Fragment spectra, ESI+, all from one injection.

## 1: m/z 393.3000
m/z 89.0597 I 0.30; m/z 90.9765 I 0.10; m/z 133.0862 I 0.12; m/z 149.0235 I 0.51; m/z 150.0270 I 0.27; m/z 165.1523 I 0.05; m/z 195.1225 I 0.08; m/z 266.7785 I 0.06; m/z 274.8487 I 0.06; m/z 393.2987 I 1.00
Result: The ion is C22H42NaO4+. It comes off at 2.2 min.

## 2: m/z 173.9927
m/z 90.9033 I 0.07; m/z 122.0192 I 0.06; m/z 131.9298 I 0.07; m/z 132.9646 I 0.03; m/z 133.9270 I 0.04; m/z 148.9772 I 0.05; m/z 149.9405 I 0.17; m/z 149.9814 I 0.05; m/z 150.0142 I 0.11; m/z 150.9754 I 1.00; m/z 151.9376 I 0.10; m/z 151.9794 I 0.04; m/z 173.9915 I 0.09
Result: Likely inorganic or metal-containing ion. It comes off at 2.2 min.

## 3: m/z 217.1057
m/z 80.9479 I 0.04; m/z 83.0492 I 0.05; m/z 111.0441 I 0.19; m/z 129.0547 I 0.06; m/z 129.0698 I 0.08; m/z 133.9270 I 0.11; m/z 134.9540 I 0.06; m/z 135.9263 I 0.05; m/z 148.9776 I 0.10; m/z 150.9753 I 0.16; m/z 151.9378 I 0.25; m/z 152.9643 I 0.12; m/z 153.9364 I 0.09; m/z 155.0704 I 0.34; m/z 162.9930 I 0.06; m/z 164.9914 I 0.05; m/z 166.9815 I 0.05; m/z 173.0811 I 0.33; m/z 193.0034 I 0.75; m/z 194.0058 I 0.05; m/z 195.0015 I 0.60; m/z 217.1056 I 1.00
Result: Tentative composition C10H17O5+. Much of the strong signal is not assigned to this ion. It comes off at 2.2 min.

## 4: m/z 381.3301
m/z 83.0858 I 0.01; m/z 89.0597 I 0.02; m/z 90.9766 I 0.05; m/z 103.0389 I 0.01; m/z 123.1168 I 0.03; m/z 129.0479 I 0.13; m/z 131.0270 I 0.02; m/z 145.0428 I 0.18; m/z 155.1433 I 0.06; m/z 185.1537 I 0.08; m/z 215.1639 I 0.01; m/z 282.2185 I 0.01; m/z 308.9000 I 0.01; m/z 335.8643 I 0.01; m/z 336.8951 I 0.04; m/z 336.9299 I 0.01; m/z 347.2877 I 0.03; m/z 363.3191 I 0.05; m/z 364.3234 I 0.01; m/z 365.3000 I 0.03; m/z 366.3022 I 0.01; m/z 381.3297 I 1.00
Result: Precursor loses H2O to 363.3191. Formula: undetermined. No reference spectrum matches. It comes off at 2.2 min.

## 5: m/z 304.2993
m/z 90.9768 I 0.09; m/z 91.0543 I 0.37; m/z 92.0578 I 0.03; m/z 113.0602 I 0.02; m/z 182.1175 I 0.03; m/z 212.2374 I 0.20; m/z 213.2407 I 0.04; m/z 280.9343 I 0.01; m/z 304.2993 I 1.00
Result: [M]+ of C21H38N: Benzododecinium, CCCCCCCCCCCC[N+](C)(C)Cc1ccccc1, or an isomer much like it. This scan alone may not settle the call. It comes off at 2.2 min.
Peak formulas, by exact mass: 91.0543: C7H7+; 212.2374: C14H30N+ loss of C7H8; 304.2993: precursor
Ranked candidates for C21H38N [M]+: Benzododecinium, CCCCCCCCCCCC[N+](C)(C)Cc1ccccc1: 0.92; none of these: 0.08

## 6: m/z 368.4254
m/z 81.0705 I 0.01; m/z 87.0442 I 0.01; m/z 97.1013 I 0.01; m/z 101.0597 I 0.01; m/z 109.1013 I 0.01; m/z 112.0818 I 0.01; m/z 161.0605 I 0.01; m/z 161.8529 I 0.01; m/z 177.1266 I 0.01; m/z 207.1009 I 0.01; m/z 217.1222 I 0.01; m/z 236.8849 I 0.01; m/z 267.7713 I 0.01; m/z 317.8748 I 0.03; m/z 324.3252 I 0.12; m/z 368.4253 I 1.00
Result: Formula: undetermined. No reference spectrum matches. It comes off at 2.2 min.

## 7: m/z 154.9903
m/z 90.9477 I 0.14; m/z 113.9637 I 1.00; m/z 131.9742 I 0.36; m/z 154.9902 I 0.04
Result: Likely inorganic or metal-containing ion. It comes off at 2.2 min.

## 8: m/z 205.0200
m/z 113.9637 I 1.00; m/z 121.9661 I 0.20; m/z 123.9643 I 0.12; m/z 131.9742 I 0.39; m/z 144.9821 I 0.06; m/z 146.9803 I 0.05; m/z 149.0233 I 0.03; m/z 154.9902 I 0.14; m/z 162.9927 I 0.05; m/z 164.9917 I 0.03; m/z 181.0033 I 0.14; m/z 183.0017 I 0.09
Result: Likely inorganic or metal-containing ion. It comes off at 2.2 min.

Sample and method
Instrument: Q Exactive
Sample: run type: blank
Study: ONR RatStudy
